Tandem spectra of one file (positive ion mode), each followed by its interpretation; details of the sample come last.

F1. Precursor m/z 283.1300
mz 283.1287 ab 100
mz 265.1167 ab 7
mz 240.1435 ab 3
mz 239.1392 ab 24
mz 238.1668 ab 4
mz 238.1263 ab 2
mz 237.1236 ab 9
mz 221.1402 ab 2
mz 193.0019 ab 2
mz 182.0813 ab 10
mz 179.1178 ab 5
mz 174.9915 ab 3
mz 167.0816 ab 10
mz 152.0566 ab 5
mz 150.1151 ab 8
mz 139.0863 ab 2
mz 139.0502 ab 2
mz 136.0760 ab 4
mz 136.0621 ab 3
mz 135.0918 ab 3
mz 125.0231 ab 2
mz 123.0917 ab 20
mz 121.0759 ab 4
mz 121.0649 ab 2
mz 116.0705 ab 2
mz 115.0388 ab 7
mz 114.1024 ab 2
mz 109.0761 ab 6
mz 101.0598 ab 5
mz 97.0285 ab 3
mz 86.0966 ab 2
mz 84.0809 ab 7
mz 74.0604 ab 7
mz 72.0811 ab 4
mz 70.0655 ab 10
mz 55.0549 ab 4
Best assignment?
Ion formula probably C13H19N2O5+. Likely class: Carboxylic acids and derivatives. A better scan would help confirm this. Estimated probability 0.87. Observed at 27 s.
Chance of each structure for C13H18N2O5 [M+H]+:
  Thr-Tyr, CC(O)C(N)C(=O)NC(Cc1ccc(O)cc1)C(=O)O 0.23
  not listed 0.77
Peaks:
  55.0549 C4H7+
  70.0655 C4H8N+
  72.0811 C4H10N+
  74.0604 C3H8NO+
  84.0809 C5H10N+ loss of C8H9NO5
  86.0966 C5H12N+ loss of C8H7NO5
  97.0285 C5H5O2+ loss of C8H14N2O3
  101.0598 C5H9O2+ loss of C8H10N2O3
  109.0761 C6H9N2+ loss of C7H10O5
  115.0388 C5H7O3+ loss of C8H12N2O2
  116.0705 C5H10NO2+ loss of C8H9NO3
  121.0649 C8H9O+ loss of C5H10N2O4
  121.0759 C7H9N2+ loss of C6H10O5
  123.0917 C7H11N2+ loss of C6H8O5
  125.0231 C6H5O3+ loss of C7H14N2O2
  135.0918 C8H11N2+ loss of C5H8O5
  136.0621 C7H8N2O+•
  136.0760 C8H10NO+ loss of C5H9NO4
  139.0502 C6H7N2O2+ loss of C7H12O3
  139.0863 C7H11N2O+ loss of C6H8O4
  150.1151 C9H14N2+•
  167.0816 C8H11N2O2+ loss of C5H8O3
  179.1178 C10H15N2O+ loss of C3H4O4
  182.0813 C9H12NO3+ loss of C4H7NO2
  237.1236 C12H17N2O3+ loss of CH2O2
  239.1392 C12H19N2O3+ loss of CO2
  265.1167 C13H17N2O4+ loss of H2O
  283.1287 C13H19N2O5+ (precursor)

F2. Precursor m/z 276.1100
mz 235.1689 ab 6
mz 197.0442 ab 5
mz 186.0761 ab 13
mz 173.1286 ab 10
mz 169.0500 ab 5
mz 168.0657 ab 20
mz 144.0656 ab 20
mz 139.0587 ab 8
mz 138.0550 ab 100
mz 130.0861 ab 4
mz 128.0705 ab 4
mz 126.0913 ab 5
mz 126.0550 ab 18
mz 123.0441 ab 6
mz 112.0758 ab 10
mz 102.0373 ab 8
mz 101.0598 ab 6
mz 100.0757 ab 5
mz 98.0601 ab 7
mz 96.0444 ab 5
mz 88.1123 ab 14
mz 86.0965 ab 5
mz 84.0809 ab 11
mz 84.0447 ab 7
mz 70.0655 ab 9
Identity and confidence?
[M+H-H2O]+ of C11H19NO8, probably N-Acetylmuramic Acid, CC(=O)NC1C(O)OC(CO)C(O)C1OC(C)C(=O)O. Likely class: Organooxygen compounds. Estimated probability 0.72. Observed at 31 s.
Chance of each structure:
  N-Acetylmuramic Acid, CC(=O)NC1C(O)OC(CO)C(O)C1OC(C)C(=O)O as [M+H-H2O]+ 0.72
  CC(O)=NC1C2OCC(O2)C(O)C1OC(C)C(=O)O as [M+H]+ 0.13
  not listed 0.15
Peaks:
  70.0655 C4H8N+
  84.0447 C4H6NO+ loss of C7H12O6
  84.0809 C5H10N+ loss of C6H8O7
  86.0965 C5H12N+ loss of C6H6O7
  88.1123 C5H14N+ loss of C6H4O7
  96.0444 C5H6NO+ loss of C6H12O6
  98.0601 C5H8NO+ loss of C6H10O6
  100.0757 C5H10NO+ loss of C6H8O6
  101.0598 C5H9O2+ loss of C6H9NO5
  112.0758 C6H10NO+ loss of C5H8O6
  123.0441 C7H7O2+ loss of C4H11NO5
  126.0550 C6H8NO2+ loss of C5H10O5
  126.0913 C7H12NO+ loss of C4H6O6
  128.0705 C6H10NO2+ loss of C5H8O5
  130.0861 C6H12NO2+ loss of C5H6O5
  138.0550 C7H8NO2+ loss of C4H10O5
  144.0656 C6H10NO3+ loss of C5H8O4
  168.0657 C8H10NO3+ loss of C3H8O4
  169.0500 C8H9O4+ loss of C3H9NO3
  186.0761 C8H12NO4+ loss of C3H6O3
  197.0442 C9H9O5+ loss of C2H9NO2

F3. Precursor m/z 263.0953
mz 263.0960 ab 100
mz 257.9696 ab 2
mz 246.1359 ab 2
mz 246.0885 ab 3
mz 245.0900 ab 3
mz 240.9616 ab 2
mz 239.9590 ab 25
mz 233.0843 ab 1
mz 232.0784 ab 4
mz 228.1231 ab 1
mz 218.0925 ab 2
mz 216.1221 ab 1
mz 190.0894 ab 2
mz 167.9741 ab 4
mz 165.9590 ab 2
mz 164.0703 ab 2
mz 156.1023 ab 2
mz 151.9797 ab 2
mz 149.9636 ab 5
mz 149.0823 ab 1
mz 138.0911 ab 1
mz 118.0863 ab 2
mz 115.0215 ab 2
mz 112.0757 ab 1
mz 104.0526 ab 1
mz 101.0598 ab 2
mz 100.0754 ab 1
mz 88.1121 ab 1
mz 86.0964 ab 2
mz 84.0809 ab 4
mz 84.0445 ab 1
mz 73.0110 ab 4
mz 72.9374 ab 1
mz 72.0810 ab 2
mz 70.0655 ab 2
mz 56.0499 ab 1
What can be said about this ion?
Ion formula probably C12H15N4OS+. A better scan would help confirm this. Observed at 31 s.

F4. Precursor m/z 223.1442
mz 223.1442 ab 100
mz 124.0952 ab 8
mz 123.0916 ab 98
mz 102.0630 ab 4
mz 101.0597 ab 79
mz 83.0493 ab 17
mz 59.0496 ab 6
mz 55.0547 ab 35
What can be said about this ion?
Ion formula probably C12H19N2O2+. Estimated probability 0.84. Observed at 34 s.
Peaks:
  55.0547 C4H7+ loss of C8H12N2O2
  59.0496 C3H7O+ loss of C9H12N2O
  83.0493 C5H7O+ loss of C7H12N2O
  101.0597 C5H9O2+ loss of C7H10N2
  123.0916 C7H11N2+ loss of C5H8O2
  223.1442 C12H19N2O2+ (precursor)

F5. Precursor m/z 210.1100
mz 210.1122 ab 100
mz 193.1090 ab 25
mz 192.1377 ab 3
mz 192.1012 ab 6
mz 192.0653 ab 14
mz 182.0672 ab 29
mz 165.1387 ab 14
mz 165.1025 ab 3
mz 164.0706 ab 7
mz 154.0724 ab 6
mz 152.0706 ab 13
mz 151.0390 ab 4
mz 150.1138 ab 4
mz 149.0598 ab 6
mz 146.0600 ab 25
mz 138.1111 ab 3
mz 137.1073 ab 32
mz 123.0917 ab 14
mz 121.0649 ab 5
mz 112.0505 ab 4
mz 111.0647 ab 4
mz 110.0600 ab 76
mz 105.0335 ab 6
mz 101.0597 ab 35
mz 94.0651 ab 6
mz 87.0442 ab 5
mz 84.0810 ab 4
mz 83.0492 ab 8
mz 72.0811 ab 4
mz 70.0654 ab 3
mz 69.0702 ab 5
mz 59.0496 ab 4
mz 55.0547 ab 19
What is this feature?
Likely formula C11H15NO3 ([M+H]+, ion C11H16NO3+). Estimated probability 0.77. Observed at 34 s.
Peaks:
  55.0547 C4H7+ loss of C7H9NO3
  59.0496 C3H7O+ loss of C8H9NO2
  69.0702 C5H9+ loss of C6H7NO3
  70.0654 C4H8N+ loss of C7H8O3
  72.0811 C4H10N+ loss of C7H6O3
  83.0492 C5H7O+ loss of C6H9NO2
  84.0810 C5H10N+ loss of C6H6O3
  87.0442 C4H7O2+ loss of C7H9NO
  94.0651 C6H8N+ loss of C5H8O3
  101.0597 C5H9O2+ loss of C6H7NO
  105.0335 C7H5O+ loss of C4H11NO2
  110.0600 C6H8NO+ loss of C5H8O2
  121.0649 C8H9O+ loss of C3H7NO2
  146.0600 C9H8NO+ loss of C2H8O2
  149.0598 C9H9O2+ loss of C2H7NO
  151.0390 C8H7O3+ loss of C3H9N
  152.0706 C8H10NO2+ loss of C3H6O
  164.0706 C9H10NO2+ loss of C2H6O
  192.1012 C11H14NO2+ loss of H2O
  193.1090 C11H15NO2+•
  210.1122 C11H16NO3+ (precursor)

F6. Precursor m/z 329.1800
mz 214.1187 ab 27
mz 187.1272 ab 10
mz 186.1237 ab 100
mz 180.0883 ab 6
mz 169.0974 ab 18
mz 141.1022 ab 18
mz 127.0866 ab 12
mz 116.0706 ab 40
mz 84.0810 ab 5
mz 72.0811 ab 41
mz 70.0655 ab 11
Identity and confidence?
Tentatively Asn-Val-Pro, CC(C)C(NC(=O)C(N)CC(N)=O)C(=O)N1CCCC1C(=O)O or a related isomer (C14H24N4O5, [M+H]+). Likely class: Carboxylic acids and derivatives. Estimated probability 0.61. Observed at 34 s.
Chance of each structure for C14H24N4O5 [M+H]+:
  Asn-Val-Pro, CC(C)C(NC(=O)C(N)CC(N)=O)C(=O)N1CCCC1C(=O)O 0.61
  not listed 0.39
Peaks:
  70.0655 C4H8N+
  72.0811 C4H10N+
  84.0810 C5H10N+
  116.0706 C5H10NO2+
  127.0866 C6H11N2O+
  141.1022 C7H13N2O+ loss of C7H12N2O4
  169.0974 C8H13N2O2+ loss of C6H12N2O3
  186.1237 C8H16N3O2+ loss of C6H9NO3
  214.1187 C9H16N3O3+ loss of C5H9NO2

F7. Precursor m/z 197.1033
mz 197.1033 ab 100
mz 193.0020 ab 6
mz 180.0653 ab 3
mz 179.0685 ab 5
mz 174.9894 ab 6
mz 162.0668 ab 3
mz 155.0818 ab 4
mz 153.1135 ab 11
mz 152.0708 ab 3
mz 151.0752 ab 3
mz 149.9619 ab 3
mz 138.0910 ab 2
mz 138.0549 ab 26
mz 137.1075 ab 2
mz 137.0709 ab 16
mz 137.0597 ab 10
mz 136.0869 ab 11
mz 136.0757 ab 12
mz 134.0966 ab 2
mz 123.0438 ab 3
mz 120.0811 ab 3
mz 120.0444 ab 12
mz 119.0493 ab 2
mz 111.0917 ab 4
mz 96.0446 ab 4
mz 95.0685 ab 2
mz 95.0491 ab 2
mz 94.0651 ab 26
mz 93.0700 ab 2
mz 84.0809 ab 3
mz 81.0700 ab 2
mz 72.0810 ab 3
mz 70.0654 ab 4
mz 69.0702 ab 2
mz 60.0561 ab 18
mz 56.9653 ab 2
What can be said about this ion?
Ion formula probably C8H13N4O2+. Estimated probability 0.75. Observed at 34 s.
Peaks:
  69.0702 C5H9+ loss of C3H4N4O2
  70.0654 C4H8N+ loss of C4H5N3O2
  72.0810 C4H10N+ loss of C4H3N3O2
  81.0700 C6H9+ loss of C2H4N4O2
  84.0809 C5H10N+ loss of C3H3N3O2
  94.0651 C6H8N+ loss of C2H5N3O2
  95.0491 C6H7O+ loss of C2H6N4O
  96.0446 C5H6NO+ loss of C3H7N3O
  111.0917 C6H11N2+ loss of C2H2N2O2
  120.0444 C7H6NO+ loss of CH7N3O
  136.0869 C7H10N3+ loss of CH3NO2
  137.0709 C7H9N2O+ loss of CH4N2O
  138.0549 C7H8NO2+ loss of CH5N3
  153.1135 C7H13N4+ loss of CO2
  155.0818 C7H11N2O2+ loss of CH2N2
  162.0668 C8H8N3O+ loss of H2O + NH3
  179.0685 C8H9N3O2+•
  197.1033 C8H13N4O2+ (precursor)

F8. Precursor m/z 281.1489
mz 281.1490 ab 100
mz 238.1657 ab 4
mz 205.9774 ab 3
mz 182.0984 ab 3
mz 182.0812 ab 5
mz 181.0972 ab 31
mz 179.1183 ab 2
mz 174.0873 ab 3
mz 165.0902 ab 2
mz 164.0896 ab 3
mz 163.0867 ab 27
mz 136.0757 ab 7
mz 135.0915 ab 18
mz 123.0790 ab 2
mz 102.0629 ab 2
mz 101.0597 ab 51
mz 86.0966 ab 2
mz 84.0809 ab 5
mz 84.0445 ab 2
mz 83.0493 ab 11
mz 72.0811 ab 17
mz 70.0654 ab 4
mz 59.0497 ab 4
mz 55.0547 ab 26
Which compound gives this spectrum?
Likely formula C14H20N2O4 ([M+H]+, ion C14H21N2O4+). A better scan would help confirm this. Estimated probability 0.71. Observed at 35 s.
Chance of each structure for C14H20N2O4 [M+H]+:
  Val-Tyr, CC(C)C(N)C(=O)NC(Cc1ccc(O)cc1)C(=O)O 0.09
  CCCC(N)C(=O)NC(Cc1ccc(O)cc1)C(=O)O 0.04
  not listed 0.87
Peaks:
  55.0547 C4H7+
  59.0497 C3H7O+
  70.0654 C4H8N+
  72.0811 C4H10N+
  83.0493 C5H7O+ loss of C9H14N2O3
  84.0445 C4H6NO+ loss of C10H15NO3
  84.0809 C5H10N+ loss of C9H11NO4
  86.0966 C5H12N+ loss of C9H9NO4
  101.0597 C5H9O2+ loss of C9H12N2O2
  135.0915 C8H11N2+ loss of C6H10O4
  136.0757 C8H10NO+ loss of C6H11NO3
  163.0867 C9H11N2O+ loss of C5H10O3
  179.1183 C10H15N2O+ loss of C4H6O3
  181.0972 C9H13N2O2+ loss of C5H8O2
  182.0812 C9H12NO3+ loss of C5H9NO
  281.1490 C14H21N2O4+ (precursor)

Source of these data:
Organism: Rattus norvegicus
Instrument: Q Exactive
Run details: material: feces
Title: ONR RatStudy
Tags: Sleep Deprivation
Accession: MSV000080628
